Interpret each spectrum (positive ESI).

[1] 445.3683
95.086 7
97.099 6
109.101 4 C8H13+
137.094 5 C9H13O+
149.096 8 C10H13O+
163.111 6 C11H15O+
165.090 100 C10H13O2+
166.094 9
175.110 6 C12H15O+
177.092 5
191.105 5 C12H15O2+
427.361 11
428.369 9
445.366 11 C29H49O3+ (precursor)
ID: Ion formula probably C29H49O3+. Confidence 0.72. RT = 446 s.
Possible structures for C29H48O3 [M+H]+ (probability): Cc1c(C)c2c(c(C)c1O)CC(=O)C(C)(CCCC(C)CCCC(C)CCCC(C)C)O2 7%; Cc1c(C)c2c(c(C)c1O)CCC(C)(CCCC(C)CCCC(C)CCCC1(C)CO1)O2 (in silico) 6%; Cc1c(C)c2c(c(C)c1O)CCC(C)(CCCC(C)CCCC(C)CCCC(C)C=O)O2 (in silico) 5%; none of these 82%

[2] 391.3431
85.103 13
89.059 100
97.095 16
99.120 8
107.069 26 C4H11O3+
132.099 11
133.084 62
151.101 11
177.111 23
195.125 58
225.041 9
347.328 12
389.246 26
391.344 23 C22H47O5+ (precursor)
ID: Ion formula probably C22H47O5+. A better scan would help confirm this. Confidence 0.66. RT = 379 s.
Possible structures for C22H46O5 [M+H]+ (probability): 2-[2-[2-(2-tetradecoxyethoxy)ethoxy]ethoxy]ethanol, CCCCCCCCCCCCCCOCCOCCOCCOCCO 25%; 2-[2-[2-(2-tetradecan-6-yloxyethoxy)ethoxy]ethoxy]ethanol, CCCCCCCCC(CCCCC)OCCOCCOCCOCCO 3%; none of these 72%

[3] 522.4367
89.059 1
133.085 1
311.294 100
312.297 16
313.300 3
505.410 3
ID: The ion is C28H60NO7+. Much of the strong signal is not assigned to this ion. RT = 440 s

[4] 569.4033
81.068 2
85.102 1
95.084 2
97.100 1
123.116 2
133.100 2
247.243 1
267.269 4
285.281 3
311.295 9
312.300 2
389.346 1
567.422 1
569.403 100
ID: Ion formula probably C30H58NaO8+. This ion alone may not settle the call. RT = 448 s

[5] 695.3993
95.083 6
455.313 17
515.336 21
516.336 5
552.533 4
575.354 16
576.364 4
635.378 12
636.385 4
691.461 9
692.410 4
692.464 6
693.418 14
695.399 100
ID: Neutral losses: C2H4O2 to 635.378, C6H12O6 to 515.336. RT = 357 s

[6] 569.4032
83.084 1
85.101 1 C6H13+
95.084 2 C7H11+
97.100 1
109.101 2 C8H13+
227.203 1
267.270 2
285.277 2 C18H37O2+
303.287 1 C18H39O3+
311.295 6 C20H39O2+
312.303 1
369.223 1 C18H34NaO6+
569.403 100 C30H58NaO8+ (precursor)
ID: Ion formula probably C30H58NaO8+. This ion alone may not settle the call. Confidence 0.51. RT = 446 s

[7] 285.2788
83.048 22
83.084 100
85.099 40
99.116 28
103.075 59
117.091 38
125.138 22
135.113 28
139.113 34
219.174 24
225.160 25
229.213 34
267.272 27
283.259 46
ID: Small ions: 117.091 C6H13O2+, 99.116 C7H15+, 83.084 C6H11+. RT = 446 s

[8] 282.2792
81.069 11 C6H9+
83.085 26 C6H11+
95.085 10 C7H11+
97.101 15 C7H13+
100.075 12 C5H10NO+
111.080 9 C7H11O+
111.116 13 C8H15+
114.091 12 C6H12NO+
121.102 8
135.116 9 C10H15+
247.243 12
265.253 20
266.255 8
282.279 100 C18H36NO+ (precursor)
ID: Tentatively the lipid FA 18:1 amide (C18H35NO, [M+H]+). Confidence 0.51. RT = 373 s

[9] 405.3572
85.100 13
89.059 100
90.061 6
107.070 20 C4H11O3+
113.131 5
133.086 56
151.097 8 C6H15O4+
155.175 7
177.112 19
195.122 48 C8H19O5+
196.125 7
283.262 94
284.269 9
405.357 16 C23H49O5+ (precursor)
ID: [M+H]+ of C23H48O5; a weak lead is 2-[2-[2-(2-pentadecoxyethoxy)ethoxy]ethoxy]ethanol, CCCCCCCCCCCCCCCOCCOCCOCCOCCO or something close to it. Confidence 0.55. RT = 401 s.
Possible structures for C23H48O5 [M+H]+ (probability): 2-[2-[2-(2-pentadecoxyethoxy)ethoxy]ethoxy]ethanol, CCCCCCCCCCCCCCCOCCOCCOCCOCCO 55%; none of these 45%

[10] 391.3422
83.084 5
85.101 15 C6H13+
86.096 3
89.059 100
90.064 5
97.102 3
99.115 7
107.070 11 C4H11O3+
133.086 54
177.111 15
195.123 50 C8H19O5+
196.126 6
197.231 4
391.340 8 C22H47O5+ (precursor)
ID: [M+H]+ of C22H46O5; probably 2-[2-[2-(2-tetradecoxyethoxy)ethoxy]ethoxy]ethanol, CCCCCCCCCCCCCCOCCOCCOCCOCCO or a near isomer. Confidence 0.70. RT = 377 s.
Possible structures for C22H46O5 [M+H]+ (probability): 2-[2-[2-(2-tetradecoxyethoxy)ethoxy]ethoxy]ethanol, CCCCCCCCCCCCCCOCCOCCOCCOCCO 70%; none of these 30%

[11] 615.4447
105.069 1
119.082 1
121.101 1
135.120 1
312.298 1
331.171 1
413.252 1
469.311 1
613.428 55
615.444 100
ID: Ion formula probably C32H64NaO9+. This ion alone may not settle the call. RT = 444 s

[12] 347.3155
83.084 4
85.102 17 C6H13+
87.043 6 C4H7O2+
89.059 100
89.884 4
99.113 8
107.067 7
133.084 11
134.088 8
151.097 28 C6H15O4+
152.095 4
155.179 5 C11H23+
204.090 5
347.312 6 C20H43O4+ (precursor)
ID: Ion formula probably C20H43O4+. This ion alone may not settle the call. Confidence 0.69. RT = 379 s

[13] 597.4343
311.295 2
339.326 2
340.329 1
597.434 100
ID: Ion formula probably C32H62NaO8+. This ion alone may not settle the call. RT = 479 s

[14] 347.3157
85.099 13
89.060 100
90.062 16
99.116 6 C7H15+
107.071 17 C4H11O3+
114.101 5
133.084 33
134.108 4
151.097 70 C6H15O4+
152.101 5
199.068 5
239.240 5
301.253 5
310.237 5
ID: Ion formula probably C20H43O4+. This ion alone may not settle the call. Confidence 0.73. RT = 379 s

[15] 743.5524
85.100 10 C6H13+
87.043 9 C4H7O2+
89.059 100 C4H9O2+
99.115 8 C7H15+
117.091 15 C6H13O2+
133.085 92 C6H13O3+
177.111 55 C8H17O4+
197.227 14 C14H29+
221.138 23 C10H21O5+
241.253 12
269.247 16 C17H33O2+
285.279 20 C18H37O2+
329.306 13
743.554 15 C38H79O13+ (precursor)
ID: [M+H]+ of C38H78O13; a weak lead is CCCCCCCCCCCCCCOCCOCCOCCOCCOCCOCCOCCOCCOCCOCCOCCOCCO or something close to it. Confidence 0.51. RT = 366 s.
Possible structures for C38H78O13 [M+H]+ (probability): CCCCCCCCCCCCCCOCCOCCOCCOCCOCCOCCOCCOCCOCCOCCOCCOCCO 38%; none of these 62%

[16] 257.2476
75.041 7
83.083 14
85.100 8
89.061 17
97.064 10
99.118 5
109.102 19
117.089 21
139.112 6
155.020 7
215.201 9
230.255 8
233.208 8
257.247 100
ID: Ion C16H33O2+, likely [M+H]+ of C16H32O2; structure open. RT = 406 s

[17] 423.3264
81.069 7 C6H9+
111.080 27 C7H11O+
119.086 8
121.100 8 C9H13+
123.080 83 C8H11O+
145.102 11
165.126 9 C11H17O+
185.135 7
191.141 12 C13H19O+
219.170 8
309.076 12
405.319 9
421.258 11
423.325 100 C29H43O2+ (precursor)
ID: Ion formula probably C29H43O2+. Confidence 0.59. RT = 380 s.
Possible structures for C29H42O2 [M+H]+ (probability): C=C(C)C1CCC2(C=O)CCC3(C)C(CCC4C5(C)CCC(=O)C(C)=C5CCC43C)C12 14%; CC(C)=CC(=O)CC(C)C1CCC2C3CC=C4C5(CC5)C(=O)CCC4(C)C3CCC12C 10%; C=C(C)C1CCC2(C=O)CCC3(C)C(CCC4C5(C)CCC(=O)C(=C)C5CCC43C)C12 6%; none of these 70%

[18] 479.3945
85.101 25 C6H13+
89.059 100
99.117 6 C7H15+
107.070 7 C4H11O3+
117.091 4 C6H13O2+
127.148 4 C9H19+
133.086 73
141.165 7
165.091 10 C10H13O2+
177.112 27
197.229 8
239.148 7 C10H23O6+
283.176 20
479.399 9
ID: [M+H]+ of C26H54O7; a weak lead is 3,6,9,12,15,18-Hexaoxadotriacontan-1-ol, CCCCCCCCCCCCCCOCCOCCOCCOCCOCCOCCO or something close to it. Class: Organooxygen compounds. Confidence 0.55. RT = 374 s.
Possible structures for C26H54O7 [M+H]+ (probability): 3,6,9,12,15,18-Hexaoxadotriacontan-1-ol, CCCCCCCCCCCCCCOCCOCCOCCOCCOCCOCCO 55%; none of these 45%

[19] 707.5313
133.086 2
157.121 3
171.137 93 C10H19O2+
172.141 10
199.169 17 C12H23O2+
227.200 26 C14H27O2+
255.232 100 C16H31O2+
256.235 17
257.236 3
311.296 8
339.326 5 C22H43O2+
703.496 4
704.497 13
705.461 5
ID: Ion formula probably C38H75O11+. Confidence 0.54. RT = 467 s.
Possible structures for C38H74O11 [M+H]+ (probability): CCCCCCCCCCCCCC(=O)OCCOCCOCCOCCOCCOCCOCCOCCOC(=O)CCCCCCC (in silico) 14%; none of these 86%

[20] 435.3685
83.084 9
85.100 27
89.059 100
90.065 9
98.984 41
113.131 9 C8H17+
116.993 11
133.085 79
151.095 13
177.112 9
239.150 50
269.247 9
377.256 9
435.364 21 C24H51O6+ (precursor)
ID: Ion C24H51O6+, likely [M+H]+ of C24H50O6; structure open. A better scan would help confirm this. Confidence 0.92. RT = 377 s.
Possible structures for C24H50O6 [M+H]+ (probability): CCCCCCCCCCCCCCOCCOCCOCCOCCOCCO 42%; none of these 58%

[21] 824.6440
87.043 6 C4H7O2+
117.089 4
171.138 74 C10H19O2+
172.141 7
199.170 8
227.200 100 C14H27O2+
228.205 14
255.232 8
283.263 71 C18H35O2+
284.265 8
311.292 4
386.352 2
820.552 3
824.645 95 C44H90NO12+ (precursor)
ID: Ion C44H90NO12+, likely [M+NH4]+ of C44H86O12; structure open. Confidence 0.77. RT = 491 s.
Possible structures for C44H86O12 [M+NH4]+ (probability): CCCCCCCCCCCCCC(=O)OCCOCCOCCOCCOCCOCCOCCOCCOCCOC(=O)CCCCCCCCCCC (in silico) 19%; none of these 81%

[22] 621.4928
89.055 3
133.083 3
171.137 18 C10H19O2+
177.111 2
199.168 2
227.200 6 C14H27O2+
255.230 18 C16H31O2+
296.290 2
311.295 3
312.295 2
339.325 100 C22H43O2+
340.329 23
618.431 3
619.419 3
ID: Ion C34H69O9+, likely [M+H]+ of C34H68O9; structure open. Confidence 0.88. RT = 476 s.
Possible structures for C34H68O9 [M+H]+ (probability): CCCCCCCCCCCCCCCCCCCC(=O)OCCOCCOCCOCCOCCOCCOCCO (in silico) 20%; none of these 80%

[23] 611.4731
85.100 16 C6H13+
89.059 96 C4H9O2+
117.090 12 C6H13O2+
133.085 100 C6H13O3+
177.113 50
197.226 10 C14H29+
221.139 10 C10H21O5+
241.252 10 C16H33O+
269.248 13 C17H33O2+
285.280 13
329.305 9 C20H41O3+
415.255 10
609.360 50
611.477 11
ID: [M+H]+ of C32H66O10; a weak lead is CCCCCCCCCCCCCCOCCOCCOCCOCCOCCOCCOCCOCCOCCO or something close to it. Confidence 0.51. RT = 369 s.
Possible structures for C32H66O10 [M+H]+ (probability): CCCCCCCCCCCCCCOCCOCCOCCOCCOCCOCCOCCOCCOCCO 40%; none of these 60%

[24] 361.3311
85.099 10
89.059 100
95.083 15
103.058 11
109.099 14
119.084 21
121.098 14
133.087 16
139.077 12
147.117 12 C11H15+
151.097 47 C6H15O4+
155.183 19
223.168 15
361.330 15 C21H45O4+ (precursor)
ID: Ion C21H45O4+, likely [M+H]+ of C21H44O4; structure open. Confidence 0.83. RT = 405 s.
Possible structures for C21H44O4 [M+H]+ (probability): 2-[2-(2-pentadecoxyethoxy)ethoxy]ethanol, CCCCCCCCCCCCCCCOCCOCCOCCO 38%; 2-[2-[2-(2-methyltetradecan-3-yloxy)ethoxy]ethoxy]ethanol, CCCCCCCCCCCC(OCCOCCOCCO)C(C)C 4%; 1-[2-[2-(2-pentoxyethoxy)ethoxy]ethoxy]decane, CCCCCCCCCCOCCOCCOCCOCCCCC 3%; none of these 55%

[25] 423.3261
95.085 8 C7H11+
111.080 32 C7H11O+
112.083 6
119.085 8 C9H11+
123.080 57 C8H11O+
137.095 10 C9H13O+
147.115 7
179.143 7 C12H19O+
191.146 8
203.146 8
245.189 6 C17H25O+
311.234 6 C22H31O+
405.317 12
423.327 100 C29H43O2+ (precursor)
ID: Ion C29H43O2+, likely [M+H]+ of C29H42O2; structure open. Confidence 0.72. RT = 381 s.
Possible structures for C29H42O2 [M+H]+ (probability): C=C(C)C1CCC2(C=O)CCC3(C)C(CCC4C5(C)CCC(=O)C(C)=C5CCC43C)C12 46%; none of these 54%

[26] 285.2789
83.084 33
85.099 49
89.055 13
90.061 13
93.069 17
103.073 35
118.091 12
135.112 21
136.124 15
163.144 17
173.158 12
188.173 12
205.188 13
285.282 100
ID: Unknown. RT = 446 s

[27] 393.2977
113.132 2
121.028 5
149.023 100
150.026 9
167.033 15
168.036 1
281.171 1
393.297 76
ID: Ion C22H42NaO4+, likely [M+Na]+ of C22H42O4; structure open. RT = 455 s

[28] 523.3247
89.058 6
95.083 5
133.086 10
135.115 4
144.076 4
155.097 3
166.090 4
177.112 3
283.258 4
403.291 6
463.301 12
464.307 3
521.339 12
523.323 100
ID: Ion formula probably C27H48NaO8+. A better scan would help confirm this. RT = 361 s

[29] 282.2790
81.069 5 C6H9+
83.085 12 C6H11+
95.085 7 C7H11+
97.100 12 C7H13+
100.075 6 C5H10NO+
111.116 7 C8H15+
114.091 8 C6H12NO+
128.107 6 C7H14NO+
135.117 6 C10H15+
142.122 5 C8H16NO+
149.133 6 C11H17+
247.242 20 C18H31+
265.252 23 C18H33O+
282.279 100 C18H36NO+ (precursor)
ID: Tentatively the lipid FA 18:1 amide (C18H35NO, [M+H]+). Confidence 0.52. RT = 375 s

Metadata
Source: Homo sapiens
Instrument: maXis
Study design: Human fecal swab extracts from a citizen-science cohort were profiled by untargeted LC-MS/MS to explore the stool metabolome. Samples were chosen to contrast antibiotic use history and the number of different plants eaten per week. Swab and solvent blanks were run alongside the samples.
Extract: 90% ethanol
Material: feces (swab extract)
Dataset: AMG 500 09202016
Tags: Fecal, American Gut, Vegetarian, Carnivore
